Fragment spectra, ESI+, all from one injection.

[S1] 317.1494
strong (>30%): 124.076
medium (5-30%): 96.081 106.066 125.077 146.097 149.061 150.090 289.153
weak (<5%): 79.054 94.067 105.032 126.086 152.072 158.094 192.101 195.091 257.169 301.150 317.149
Ranked ion formulas (unconfirmed): C17H21N2O4+ (score 0.73, explains 45%). The first would be C17H20N2O4 as [M+H]+. If C17H21N2O4+: main product ions: 150.090 C9H12NO+, 146.097 C10H12N+, 124.076 C7H10NO+, 96.081 C6H10N+. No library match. tR 217 s.

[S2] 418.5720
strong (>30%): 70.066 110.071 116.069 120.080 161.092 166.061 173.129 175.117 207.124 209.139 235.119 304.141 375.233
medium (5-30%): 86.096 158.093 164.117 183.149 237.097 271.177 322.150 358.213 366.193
By mass alone: 173.129 C8H17N2O2+, 161.092 C6H13N2O3+, 110.071 C5H8N3+, 86.096 C5H12N+. Formula: undetermined. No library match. tR 217 s.

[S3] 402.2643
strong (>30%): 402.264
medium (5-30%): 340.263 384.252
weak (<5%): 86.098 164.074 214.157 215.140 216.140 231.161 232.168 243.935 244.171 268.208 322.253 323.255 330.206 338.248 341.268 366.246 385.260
Likely formula C24H35NO4 ([M+H]+, ion C24H36NO4+). tR 218 s.
Fragment ions: 322.253: C23H32N+ loss of CH4O4; 330.206: C20H28NO3+ loss of C4H8O; 338.248: C23H32NO+ loss of CH2O2 + H2O; 340.263: C23H34NO+ loss of CH2O3; 384.252: C24H34NO3+ loss of H2O; 402.264: C24H36NO4+ precursor

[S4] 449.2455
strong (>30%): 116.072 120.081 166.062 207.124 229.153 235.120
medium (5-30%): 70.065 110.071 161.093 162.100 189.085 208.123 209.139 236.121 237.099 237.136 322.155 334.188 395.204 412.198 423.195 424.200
Probably not a sample metabolite as such: magnesium adduct ion, MgC17H37N4O8+. tR 221 s.

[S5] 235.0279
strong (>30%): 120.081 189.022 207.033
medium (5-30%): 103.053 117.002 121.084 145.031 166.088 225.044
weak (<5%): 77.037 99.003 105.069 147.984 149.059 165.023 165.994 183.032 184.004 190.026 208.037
Probably not a sample metabolite as such: calcium adduct ion, CaC10H11O4+. tR 244 s.

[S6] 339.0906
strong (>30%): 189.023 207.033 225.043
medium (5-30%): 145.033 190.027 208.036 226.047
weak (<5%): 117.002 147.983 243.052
Reads as siloxane background ion. tR 245 s.

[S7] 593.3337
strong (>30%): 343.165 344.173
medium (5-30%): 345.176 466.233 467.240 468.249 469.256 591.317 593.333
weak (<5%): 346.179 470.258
Likely formula C33H44N4O6 ([M+H]+, ion C33H45N4O6+). Likely class: Tetrapyrroles and derivatives. tR 253 s.
Possible structures for C33H44N4O6 [M+H]+ (probability): CCC1=C(C)C(=O)NC1CC1=NC(=Cc2[nH]c(CC3NC(=O)C(CC)C3C)c(C)c2CCC(=O)O)C(CCC(=O)O)=C1C (in silico): 0.12; CCC=C(C)C(Cc1[nH]c(C=C2N=C(CC3NC(=O)C(C)=C3CC)C(C)=C2CCC(=O)O)c(CCC(=O)O)c1C)NC=O: 0.04; not listed: 0.84
Fragment ions: 343.165: C19H23N2O4+; 344.173: C19H24N2O4+•; 466.233: C26H32N3O5+; 468.249: C26H34N3O5+; 469.256: C26H35N3O5+•; 593.333: C33H45N4O6+ precursor

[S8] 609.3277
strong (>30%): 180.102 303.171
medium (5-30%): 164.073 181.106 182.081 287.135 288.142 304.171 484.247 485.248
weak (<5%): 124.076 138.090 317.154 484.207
Likely formula C33H44N4O7 ([M+H]+, ion C33H45N4O7+). Likely class: Tetrapyrroles and derivatives. tR 281 s.
Possible structures for C33H44N4O7 [M+H]+ (probability): CCC1=C(C)C(Cc2[nH]c(Cc3[nH]c(CC4NC(=O)C(C)=C4CCO)c(C)c3CCC(=O)O)c(CCC(=O)O)c2C)NC1=O: 0.30; CC=C1C(=O)NC(Cc2[nH]c(Cc3[nH]c(=CC4NC(=O)C(C)C4CC)c(=CO)c3CCC(=O)O)c(CCC(=O)O)c2C)C1C: 0.04; CCC1C(=O)NC(Cc2[nH]c(Cc3[nH]c(C=C4NC(=O)C(C)C4CC)c(C)c3CCC(=O)O)c(CCC(=O)O)c2C)C1=CO: 0.04; not listed: 0.62
Fragment ions: 180.102: C10H14NO2+; 182.081: C9H12NO3+; 287.135: C11H19N4O5+; 303.171: C17H23N2O3+; 484.247: C31H34NO4+

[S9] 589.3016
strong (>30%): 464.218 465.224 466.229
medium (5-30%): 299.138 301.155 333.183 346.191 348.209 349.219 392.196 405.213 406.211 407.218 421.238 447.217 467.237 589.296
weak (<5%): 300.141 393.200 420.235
Likely formula C33H40N4O6 ([M+H]+, ion C33H41N4O6+). Likely class: Tetrapyrroles and derivatives. tR 285 s.
Possible structures for C33H40N4O6 [M+H]+ (probability): CC=C1C(=CC2=NC(=Cc3[nH]c(CC4NC(=O)C(CC)=C4C)c(C)c3CCC(=O)O)C(CCC(=O)O)=C2C)NC(=O)C1C (in silico): 0.13; not listed: 0.87
Fragment ions: 299.138: C17H19N2O3+; 301.155: C17H21N2O3+; 346.191: C22H24N3O+; 348.209: C24H28O2+•; 392.196: C23H26N3O3+; 405.213: C20H29N4O5+; 406.211: C21H30N2O6+•; 407.218: C21H31N2O6+; 447.217: C28H31O5+; 464.218: C26H30N3O5+; 589.296: C33H41N4O6+ precursor

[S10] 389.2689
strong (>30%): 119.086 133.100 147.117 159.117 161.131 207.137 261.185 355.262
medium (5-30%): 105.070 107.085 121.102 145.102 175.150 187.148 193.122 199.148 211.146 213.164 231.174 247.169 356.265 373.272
Composition C24H37O4+; not identified further. Likely class: Steroids and steroid derivatives. tR 288 s.
Fragment ions: 105.070: C8H9+; 107.085: C8H11+; 119.086: C9H11+; 121.102: C9H13+; 133.100: C10H13+; 145.102: C11H13+; 147.117: C11H15+; 159.117: C12H15+; 187.148: C14H19+; 193.122: C12H17O2+; 199.148: C15H19+; 207.137: C13H19O2+; 213.164: C16H21+; 231.174: C16H23O+; 247.169: C16H23O2+; 261.185: C17H25O2+

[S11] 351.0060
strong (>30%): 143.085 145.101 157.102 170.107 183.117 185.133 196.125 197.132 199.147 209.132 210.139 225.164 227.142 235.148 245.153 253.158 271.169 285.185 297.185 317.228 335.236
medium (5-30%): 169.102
By mass alone: 145.101 C11H13+, 143.085 C11H11+. Formula: undetermined. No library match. tR 300 s.

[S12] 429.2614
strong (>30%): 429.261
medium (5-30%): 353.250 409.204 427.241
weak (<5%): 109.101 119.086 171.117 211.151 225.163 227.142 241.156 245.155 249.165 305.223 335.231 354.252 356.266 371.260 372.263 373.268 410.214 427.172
Composition C24H38NaO5+; not identified further. tR 302 s.

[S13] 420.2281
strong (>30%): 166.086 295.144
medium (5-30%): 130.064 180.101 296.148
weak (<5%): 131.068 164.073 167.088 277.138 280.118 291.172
Tentative composition C25H30N3O3+. tR 311 s.
Fragment ions: 130.064: C9H8N+; 166.086: C9H12NO2+; 295.144: C18H19N2O2+

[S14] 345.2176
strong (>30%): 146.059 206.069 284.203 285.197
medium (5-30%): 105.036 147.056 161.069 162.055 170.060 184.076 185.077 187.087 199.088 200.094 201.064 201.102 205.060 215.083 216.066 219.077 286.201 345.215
Likely formula C20H28N2O3 ([M+H]+, ion C20H29N2O3+). tR 329 s.
Fragment ions: 146.059: C9H8NO+; 147.056: C8H7N2O+; 162.055: C9H8NO2+; 170.060: C11H8NO+; 184.076: C12H10NO+; 187.087: C11H11N2O+; 201.102: C12H13N2O+; 205.060: C10H9N2O3+; 206.069: C10H10N2O3+•; 216.066: C12H10NO3+; 219.077: C11H11N2O3+; 285.197: C18H25N2O+ loss of C2H4O2; 345.215: C20H29N2O3+ precursor

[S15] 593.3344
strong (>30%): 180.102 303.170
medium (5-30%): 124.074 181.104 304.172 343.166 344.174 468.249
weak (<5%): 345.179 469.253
[M+H]+ of C33H44N4O6; best candidate, uncertain: Urobilinogen, CCC1=C(C)C(Cc2[nH]c(Cc3[nH]c(CC4NC(=O)C(C)=C4CC)c(C)c3CCC(=O)O)c(CCC(=O)O)c2C)NC1=O. tR 329 s.
Possible structures for C33H44N4O6 [M+H]+ (probability): Urobilinogen, CCC1=C(C)C(Cc2[nH]c(Cc3[nH]c(CC4NC(=O)C(C)=C4CC)c(C)c3CCC(=O)O)c(CCC(=O)O)c2C)NC1=O: 0.65; CCC1=C(C)C(Cc2[nH]c(Cc3[nH]c(CC4NC(=O)C(CC)=C4C)c(C)c3CCC(=O)O)c(CCC(=O)O)c2C)NC1=O: 0.06; not listed: 0.29
Fragment ions: 180.102: C10H14NO2+; 303.170: C17H23N2O3+; 343.166: C19H23N2O4+; 468.249: C26H34N3O5+

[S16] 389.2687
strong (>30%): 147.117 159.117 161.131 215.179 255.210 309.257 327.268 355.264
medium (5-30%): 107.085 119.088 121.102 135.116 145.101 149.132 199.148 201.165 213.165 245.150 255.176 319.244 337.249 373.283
Composition C24H37O4+; not identified further. Likely class: Steroids and steroid derivatives. tR 334 s.
Possible structures (probability): 3,12-Diketocholanic acid, CC(CCC(=O)O)C1CCC2C3CCC4CC(=O)CCC4(C)C3CC(=O)C12C as [M+H]+: 0.06; 3-alpha-7-beta-12-keto, CC(CCC(=O)O)C1CCC2C3C(O)CC4CC(O)CCC4(C)C3CC(=O)C12C as [M+H-H2O]+: 0.05; not listed: 0.89
Fragment ions: 107.085: C8H11+; 121.102: C9H13+; 145.101: C11H13+; 147.117: C11H15+; 149.132: C11H17+; 159.117: C12H15+; 199.148: C15H19+; 215.179: C16H23+; 255.210: C19H27+; 309.257: C23H33+ loss of CH4O4; 327.268: C23H35O+ loss of CH2O3

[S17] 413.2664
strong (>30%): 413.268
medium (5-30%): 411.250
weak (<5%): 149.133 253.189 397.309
Composition C24H38NaO4+; not identified further. tR 337 s.

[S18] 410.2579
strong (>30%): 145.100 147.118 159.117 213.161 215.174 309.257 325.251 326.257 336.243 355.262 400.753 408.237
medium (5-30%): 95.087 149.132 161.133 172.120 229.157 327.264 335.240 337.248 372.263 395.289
By mass alone: 159.117 C12H15+, 149.132 C11H17+. Formula: undetermined. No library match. tR 350 s.

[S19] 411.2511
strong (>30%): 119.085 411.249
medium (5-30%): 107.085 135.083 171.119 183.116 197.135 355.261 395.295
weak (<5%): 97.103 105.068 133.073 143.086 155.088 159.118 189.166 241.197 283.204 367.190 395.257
Likely formula C24H36O4 ([M+Na]+, ion C24H36NaO4+). Likely class: Steroids and steroid derivatives. This scan alone may not settle the call. tR 354 s.
Possible structures for C24H36O4 [M+Na]+ (probability): 3,12-Diketocholanic acid, CC(CCC(=O)O)C1CCC2C3CCC4CC(=O)CCC4(C)C3CC(=O)C12C: 0.32; 7alpha-hydroxy-3-oxochol-4-en-24-oate, CC(CCC(=O)O)C1CCC2C3C(O)CC4=CC(=O)CCC4(C)C3CCC12C: 0.13; 3,6-Diketocholanic acid, CC(CCC(=O)O)C1CCC2C3CC(=O)C4CC(=O)CCC4(C)C3CCC12C: 0.07; CC(CCC(=O)O)C1CC(=O)C2=C3CCC4CC(O)CCC4(C)C3CCC21C: 0.04; not listed: 0.44
Fragment ions: 107.085: C8H11+; 119.085: C9H11+; 143.086: C11H11+; 159.118: C12H15+; 183.116: C14H15+; 283.204: C18H28NaO+; 355.261: C22H36NaO2+ loss of C2O2; 411.249: C24H36NaO4+ precursor

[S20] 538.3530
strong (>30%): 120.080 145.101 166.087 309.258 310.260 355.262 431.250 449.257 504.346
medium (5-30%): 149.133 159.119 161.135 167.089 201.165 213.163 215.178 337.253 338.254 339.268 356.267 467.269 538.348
Likely formula C33H47NO5 ([M+H]+, ion C33H48NO5+). tR 365 s.

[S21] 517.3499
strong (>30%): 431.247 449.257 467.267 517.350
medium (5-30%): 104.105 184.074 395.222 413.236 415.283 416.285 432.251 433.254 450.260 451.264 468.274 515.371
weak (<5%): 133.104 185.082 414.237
Tentative composition C29H50NaO6+. Some main peaks are unassigned, so the spectrum may be mixed. tR 366 s.

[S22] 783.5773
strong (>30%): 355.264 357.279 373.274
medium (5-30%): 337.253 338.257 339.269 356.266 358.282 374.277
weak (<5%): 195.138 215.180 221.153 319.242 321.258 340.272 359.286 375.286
Tentatively CC(CCC(=O)O)C1CCC2C3C(O)CC4CC(OC(=O)CCC(C)C5CCC6C7C(O)CC8CC(O)CCC8(C)C7CC(O)C56C)CCC4(C)C3CCC12C or a related isomer (C48H78O8, [M+H]+). tR 369 s.
Possible structures for C48H78O8 [M+H]+ (probability): CC(CCC(=O)O)C1CCC2C3C(O)CC4CC(OC(=O)CCC(C)C5CCC6C7C(O)CC8CC(O)CCC8(C)C7CC(O)C56C)CCC4(C)C3CCC12C: 0.38; CC(CCC(=O)OC1CCC2(C)C(C1)CC(O)C1C2CC(O)C2(C)C(C(C)CCC(=O)O)CCC12)C1CCC2C3CCC4CC(O)CCC4(C)C3CC(O)C12C: 0.10; CC(CCC(=O)OC1CCC2(C)C(C1)CC(O)C1C2CC(O)C2(C)C(C(C)CCC(=O)O)CCC12)C1CCC2C3C(O)CC4CC(O)CCC4(C)C3CCC12C: 0.07; not listed: 0.45
Fragment ions: 337.253: C24H33O+; 339.269: C24H35O+; 355.264: C24H35O2+; 357.279: C24H37O2+; 373.274: C24H37O3+

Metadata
Source: Acinonyx jubatus
Acquired on: maXis
Method: C18 UHPLC, maXis Q-TOF, positive mode
Treatment: diet transition phase 1
Extract: 50% methanol
Material: feces
Project: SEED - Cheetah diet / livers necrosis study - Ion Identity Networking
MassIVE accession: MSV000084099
